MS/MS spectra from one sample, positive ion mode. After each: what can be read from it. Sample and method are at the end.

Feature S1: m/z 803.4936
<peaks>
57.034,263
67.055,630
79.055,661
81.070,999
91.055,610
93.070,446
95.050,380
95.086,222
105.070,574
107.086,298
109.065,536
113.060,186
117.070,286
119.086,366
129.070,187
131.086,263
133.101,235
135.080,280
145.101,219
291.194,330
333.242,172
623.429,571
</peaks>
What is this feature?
Losses from the precursor: C6H12O6 to 623.429. By mass alone: 145.101 C11H13+, 135.080 C9H11O+, 133.101 C10H13+, 131.086 C10H11+, 129.070 C10H9+, 119.086 C9H11+, 117.070 C9H9+, 113.060 C6H9O2+, 109.065 C7H9O+, 107.086 C8H11+, 105.070 C8H9+, 95.086 C7H11+, 95.050 C6H7O+, 93.070 C7H9+, 91.055 C7H7+, 81.070 C6H9+, 79.055 C6H7+. Energy setting: 27.5.

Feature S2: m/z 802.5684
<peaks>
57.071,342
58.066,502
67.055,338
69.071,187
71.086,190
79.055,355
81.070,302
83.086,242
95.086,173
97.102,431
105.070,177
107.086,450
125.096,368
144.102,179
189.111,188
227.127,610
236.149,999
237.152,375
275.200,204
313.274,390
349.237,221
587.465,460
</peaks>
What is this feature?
By mass alone: 144.102 C7H14NO2+, 125.096 C8H13O+, 107.086 C8H11+, 105.070 C8H9+, 97.102 C7H13+, 95.086 C7H11+, 83.086 C6H11+, 81.070 C6H9+, 79.055 C6H7+. Energy setting: 27.5.

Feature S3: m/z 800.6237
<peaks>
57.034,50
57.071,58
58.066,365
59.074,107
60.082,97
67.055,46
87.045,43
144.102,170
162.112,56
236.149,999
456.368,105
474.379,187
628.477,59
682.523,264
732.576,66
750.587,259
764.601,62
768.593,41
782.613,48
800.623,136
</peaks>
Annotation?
By mass alone: 162.112 C7H16NO3+, 144.102 C7H14NO2+. Energy setting: 27.5.

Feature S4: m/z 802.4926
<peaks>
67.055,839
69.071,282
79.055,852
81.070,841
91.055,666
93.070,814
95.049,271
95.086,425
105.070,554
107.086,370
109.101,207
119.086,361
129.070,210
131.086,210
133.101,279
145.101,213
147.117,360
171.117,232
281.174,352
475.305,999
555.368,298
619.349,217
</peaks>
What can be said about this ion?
By mass alone: 171.117 C13H15+, 147.117 C11H15+, 145.101 C11H13+, 133.101 C10H13+, 131.086 C10H11+, 129.070 C10H9+, 119.086 C9H11+, 109.101 C8H13+, 107.086 C8H11+, 105.070 C8H9+, 95.086 C7H11+, 95.049 C6H7O+, 93.070 C7H9+, 91.055 C7H7+, 81.070 C6H9+, 79.055 C6H7+. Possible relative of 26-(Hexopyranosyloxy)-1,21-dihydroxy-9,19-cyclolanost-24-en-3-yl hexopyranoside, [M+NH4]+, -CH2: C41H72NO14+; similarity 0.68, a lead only. Energy setting: 27.5.

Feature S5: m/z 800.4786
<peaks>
67.055,740 "C5H7+"
79.055,952 "C6H7+"
81.034,522 "C5H5O+"
81.070,608 "C6H9+"
85.029,300 "C4H5O2+"
91.055,999 "C7H7+"
93.070,676 "C7H9+"
95.049,490 "C6H7O+"
95.086,365 "C7H11+"
105.070,801 "C8H9+"
107.086,319 "C8H11+"
117.070,439 "C9H9+"
119.086,449 "C9H11+"
129.070,340 "C10H9+"
131.085,571 "C10H11+"
143.085,250 "C11H11+"
145.101,348 "C11H13+"
157.101,315 "C12H13+"
169.101,275 "C13H13+"
193.122,243 "C12H17O2+"
285.169,438
503.299,284 "C29H43O7+"
</peaks>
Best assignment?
Ion C41H70NO14+, likely [M+NH4]+ of C41H66O14; structure open. Energy setting: 27.5.

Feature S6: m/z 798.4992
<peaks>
57.071,535 "C4H9+"
67.055,815 "C5H7+"
71.086,332 "C5H11+"
79.055,754 "C6H7+"
81.034,999 "C5H5O+"
81.070,736 "C6H9+"
83.086,365 "C6H11+"
91.055,885 "C7H7+"
93.070,638 "C7H9+"
95.050,414 "C6H7O+"
95.086,675 "C7H11+"
105.070,688 "C8H9+"
109.101,289 "C8H13+"
117.070,316 "C9H9+"
119.086,400 "C9H11+"
129.070,288 "C10H9+"
131.085,661 "C10H11+"
133.101,558 "C10H13+"
267.158,747 "C15H23O4+"
299.149,542 "C15H23O6+"
313.274,569 "C19H37O3+"
537.375,438
</peaks>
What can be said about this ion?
Tentative composition C42H72NO13+. Energy setting: 27.5.

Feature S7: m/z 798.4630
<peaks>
57.034,200 "C3H5O+"
67.055,506 "C5H7+"
79.055,357 "C6H7+"
81.070,499 "C6H9+"
91.055,739 "C7H7+"
93.070,412 "C7H9+"
99.008,265 "C4H3O3+"
105.070,556 "C8H9+"
107.086,252 "C8H11+"
109.029,203 "C6H5O2+"
117.070,550 "C9H9+"
119.086,314 "C9H11+"
129.070,454 "C10H9+"
131.085,561 "C10H11+"
133.101,490 "C10H13+"
141.070,241 "C11H9+"
143.085,254 "C11H11+"
145.101,348 "C11H13+"
161.096,268 "C11H13O+"
169.101,251 "C13H13+"
285.221,528 "C20H29O+"
299.148,999 "C15H23O6+"
</peaks>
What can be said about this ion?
Ion C41H68NO14+, likely [M+NH4]+ of C41H64O14; structure open. Energy setting: 27.5.

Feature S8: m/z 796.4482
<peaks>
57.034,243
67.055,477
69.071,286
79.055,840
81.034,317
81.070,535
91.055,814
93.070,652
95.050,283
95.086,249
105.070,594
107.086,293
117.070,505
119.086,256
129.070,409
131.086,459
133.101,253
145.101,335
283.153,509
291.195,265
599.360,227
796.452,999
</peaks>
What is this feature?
By mass alone: 133.101 C10H13+, 131.086 C10H11+, 129.070 C10H9+, 119.086 C9H11+, 117.070 C9H9+, 107.086 C8H11+, 105.070 C8H9+, 95.086 C7H11+, 95.050 C6H7O+, 93.070 C7H9+, 91.055 C7H7+, 81.070 C6H9+, 81.034 C5H5O+, 79.055 C6H7+. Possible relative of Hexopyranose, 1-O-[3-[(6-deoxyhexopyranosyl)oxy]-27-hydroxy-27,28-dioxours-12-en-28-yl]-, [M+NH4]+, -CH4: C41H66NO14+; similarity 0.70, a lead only. Energy setting: 27.5.

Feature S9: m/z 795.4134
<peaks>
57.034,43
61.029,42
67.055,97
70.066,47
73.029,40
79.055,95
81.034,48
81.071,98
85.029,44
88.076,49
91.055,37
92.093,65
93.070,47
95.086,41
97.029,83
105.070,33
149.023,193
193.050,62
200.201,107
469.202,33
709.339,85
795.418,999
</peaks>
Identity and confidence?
By mass alone: 105.070 C8H9+, 97.029 C5H5O2+, 95.086 C7H11+, 93.070 C7H9+, 91.055 C7H7+, 88.076 C4H10NO+, 81.034 C5H5O+, 79.055 C6H7+, 70.066 C4H8N+. Energy setting: 27.5.

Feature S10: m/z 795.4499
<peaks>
61.029,70 "C2H5O2+"
67.055,83 "C5H7+"
69.034,26 "C4H5O+"
73.029,27 "C3H5O2+"
79.055,110 "C6H7+"
81.034,28 "C5H5O+"
81.071,82 "C6H9+"
85.029,92 "C4H5O2+"
91.055,116 "C7H7+"
93.070,110 "C7H9+"
95.050,32 "C6H7O+"
97.029,61 "C5H5O2+"
105.071,58 "C8H9+"
107.086,30 "C8H11+"
117.070,27 "C9H9+"
119.086,30 "C9H11+"
243.084,32 "C9H16NaO6+"
283.155,69 "C15H23O5+"
501.231,126 "C22H38NaO11+"
535.291,75 "C29H43O9+"
709.323,65
795.451,999 "C40H68NaO14+ precursor"
</peaks>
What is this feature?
Tentative composition C40H68NaO14+. Energy setting: 27.5.

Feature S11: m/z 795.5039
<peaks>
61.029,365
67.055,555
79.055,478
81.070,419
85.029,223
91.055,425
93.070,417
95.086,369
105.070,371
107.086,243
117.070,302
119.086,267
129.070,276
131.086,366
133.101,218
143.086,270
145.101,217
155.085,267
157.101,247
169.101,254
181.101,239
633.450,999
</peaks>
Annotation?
Losses from the precursor: C6H10O5 to 633.450. By mass alone: 169.101 C13H13+, 157.101 C12H13+, 155.085 C12H11+, 145.101 C11H13+, 143.086 C11H11+, 133.101 C10H13+, 131.086 C10H11+, 129.070 C10H9+, 119.086 C9H11+, 117.070 C9H9+, 107.086 C8H11+, 105.070 C8H9+, 95.086 C7H11+, 93.070 C7H9+, 91.055 C7H7+, 85.029 C4H5O2+, 81.070 C6H9+, 79.055 C6H7+. Energy setting: 27.5.

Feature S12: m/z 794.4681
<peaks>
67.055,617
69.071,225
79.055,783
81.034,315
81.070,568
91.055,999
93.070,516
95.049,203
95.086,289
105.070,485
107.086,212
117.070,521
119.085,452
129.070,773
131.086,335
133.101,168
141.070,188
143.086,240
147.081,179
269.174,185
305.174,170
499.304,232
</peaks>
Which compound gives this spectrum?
By mass alone: 143.086 C11H11+, 141.070 C11H9+, 133.101 C10H13+, 131.086 C10H11+, 129.070 C10H9+, 119.085 C9H11+, 117.070 C9H9+, 107.086 C8H11+, 105.070 C8H9+, 95.086 C7H11+, 95.049 C6H7O+, 93.070 C7H9+, 91.055 C7H7+, 81.070 C6H9+, 81.034 C5H5O+, 79.055 C6H7+. Energy setting: 27.5.

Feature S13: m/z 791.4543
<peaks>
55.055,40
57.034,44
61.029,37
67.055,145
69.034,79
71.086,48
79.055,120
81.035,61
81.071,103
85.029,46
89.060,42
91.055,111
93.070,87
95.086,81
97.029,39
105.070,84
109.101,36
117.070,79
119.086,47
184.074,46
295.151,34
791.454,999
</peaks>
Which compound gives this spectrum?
By mass alone: 119.086 C9H11+, 117.070 C9H9+, 109.101 C8H13+, 105.070 C8H9+, 93.070 C7H9+, 91.055 C7H7+, 85.029 C4H5O2+, 69.034 C4H5O+. Energy setting: 27.5.

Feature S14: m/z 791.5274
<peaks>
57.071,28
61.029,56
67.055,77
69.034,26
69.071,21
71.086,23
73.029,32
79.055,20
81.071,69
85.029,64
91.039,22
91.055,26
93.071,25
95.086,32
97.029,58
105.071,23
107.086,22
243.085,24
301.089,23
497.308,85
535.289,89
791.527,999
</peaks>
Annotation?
By mass alone: 107.086 C8H11+, 97.029 C5H5O2+, 95.086 C7H11+, 91.055 C7H7+, 91.039 C3H7O3+, 85.029 C4H5O2+, 71.086 C5H11+. Energy setting: 27.5.

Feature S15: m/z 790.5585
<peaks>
60.082,95 "C3H10N+"
71.074,51
86.097,511 "C5H12N+"
98.985,46 "H4O4P+"
125.000,355 "C2H6O4P+"
184.073,999 "C5H15NO4P+"
790.557,68 "C42H81NO10P+ precursor"
</peaks>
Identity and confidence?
Tentatively the lipid PC 34:2;O2 (C42H80NO10P, [M+H]+). Energy setting: 27.5.

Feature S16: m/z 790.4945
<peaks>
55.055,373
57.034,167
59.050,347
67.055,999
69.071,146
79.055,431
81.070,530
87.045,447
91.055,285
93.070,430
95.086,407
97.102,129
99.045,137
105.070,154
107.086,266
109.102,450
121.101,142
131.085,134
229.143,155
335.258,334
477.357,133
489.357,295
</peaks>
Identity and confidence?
By mass alone: 131.085 C10H11+, 121.101 C9H13+, 109.102 C8H13+, 107.086 C8H11+, 105.070 C8H9+, 99.045 C5H7O2+, 97.102 C7H13+, 95.086 C7H11+, 93.070 C7H9+, 91.055 C7H7+, 87.045 C4H7O2+, 81.070 C6H9+. Energy setting: 27.5.

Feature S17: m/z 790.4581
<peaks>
55.055,514 "C4H7+"
57.034,323 "C3H5O+"
67.055,999 "C5H7+"
69.071,427 "C5H9+"
79.055,821 "C6H7+"
81.034,470 "C5H5O+"
81.070,974 "C6H9+"
83.086,348 "C6H11+"
91.055,777 "C7H7+"
93.070,752 "C7H9+"
95.086,397 "C7H11+"
97.065,386 "C6H9O+"
105.070,521 "C8H9+"
107.086,514 "C8H11+"
109.101,400 "C8H13+"
119.086,404 "C9H11+"
145.101,318 "C11H13+"
163.112,340 "C11H15O+"
283.154,541 "C15H23O5+"
437.253,332 "C24H37O7+"
477.284,539 "C27H41O7+"
557.346,426
</peaks>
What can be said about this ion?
Tentative composition C39H68NO15+. Energy setting: 27.5.

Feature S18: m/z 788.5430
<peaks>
60.082,85 "C3H10N+"
71.074,48
86.097,457 "C5H12N+"
98.984,40 "H4O4P+"
104.107,42 "C5H14NO+"
125.000,329 "C2H6O4P+"
184.073,999 "C5H15NO4P+"
788.543,59 "C42H79NO10P+ precursor"
</peaks>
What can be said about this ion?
Probably PS 36:2, C42H78NO10P, as [M+H]+. Energy setting: 27.5.

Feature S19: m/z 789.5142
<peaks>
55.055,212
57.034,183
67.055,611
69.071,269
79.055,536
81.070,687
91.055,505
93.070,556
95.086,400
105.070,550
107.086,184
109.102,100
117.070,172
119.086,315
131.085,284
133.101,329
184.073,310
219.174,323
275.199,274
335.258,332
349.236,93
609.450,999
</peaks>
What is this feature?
Losses from the precursor: C6H12O6 to 609.450. By mass alone: 133.101 C10H13+, 131.085 C10H11+, 119.086 C9H11+, 117.070 C9H9+, 109.102 C8H13+, 107.086 C8H11+, 105.070 C8H9+, 95.086 C7H11+, 93.070 C7H9+, 91.055 C7H7+, 81.070 C6H9+, 79.055 C6H7+. Energy setting: 27.5.

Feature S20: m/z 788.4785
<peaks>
55.055,325 "C4H7+"
67.055,999 "C5H7+"
69.071,219 "C5H9+"
79.055,798 "C6H7+"
81.070,778 "C6H9+"
83.086,198 "C6H11+"
91.055,666 "C7H7+"
93.070,762 "C7H9+"
95.049,287 "C6H7O+"
95.086,330 "C7H11+"
105.070,509 "C8H9+"
107.086,334 "C8H11+"
109.101,465 "C8H13+"
119.086,348 "C9H11+"
133.101,302 "C10H13+"
147.117,328 "C11H15+"
171.116,192 "C13H15+"
275.200,231 "C18H27O2+"
281.174,319 "C16H25O4+"
435.274,616 "C25H39O6+"
475.305,420 "C28H43O6+"
555.368,403
</peaks>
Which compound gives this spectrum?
Ion C40H70NO14+, likely [M+NH4]+ of C40H66O14; structure open. Energy setting: 27.5.

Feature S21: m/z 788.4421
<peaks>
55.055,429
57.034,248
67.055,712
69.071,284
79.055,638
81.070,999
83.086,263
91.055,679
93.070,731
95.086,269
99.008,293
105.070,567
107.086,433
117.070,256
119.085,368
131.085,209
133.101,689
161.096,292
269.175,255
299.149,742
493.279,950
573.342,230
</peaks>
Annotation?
By mass alone: 133.101 C10H13+, 131.085 C10H11+, 119.085 C9H11+, 117.070 C9H9+, 107.086 C8H11+, 105.070 C8H9+, 99.008 C4H3O3+, 95.086 C7H11+, 93.070 C7H9+, 91.055 C7H7+, 83.086 C6H11+, 81.070 C6H9+, 79.055 C6H7+. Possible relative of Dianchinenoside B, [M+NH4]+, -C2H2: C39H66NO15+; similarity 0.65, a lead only. Energy setting: 27.5.

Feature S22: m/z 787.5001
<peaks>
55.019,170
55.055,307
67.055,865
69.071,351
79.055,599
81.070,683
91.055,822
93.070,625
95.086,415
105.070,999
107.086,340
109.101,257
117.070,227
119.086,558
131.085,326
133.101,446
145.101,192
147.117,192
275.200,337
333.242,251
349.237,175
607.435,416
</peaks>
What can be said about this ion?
By mass alone: 147.117 C11H15+, 145.101 C11H13+, 133.101 C10H13+, 131.085 C10H11+, 119.086 C9H11+, 117.070 C9H9+, 109.101 C8H13+, 107.086 C8H11+, 105.070 C8H9+, 95.086 C7H11+, 93.070 C7H9+, 91.055 C7H7+, 81.070 C6H9+, 79.055 C6H7+. Energy setting: 27.5.

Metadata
Species named by the depositors: Alsophila spinulosa
MS platform: Q Exactive
Project: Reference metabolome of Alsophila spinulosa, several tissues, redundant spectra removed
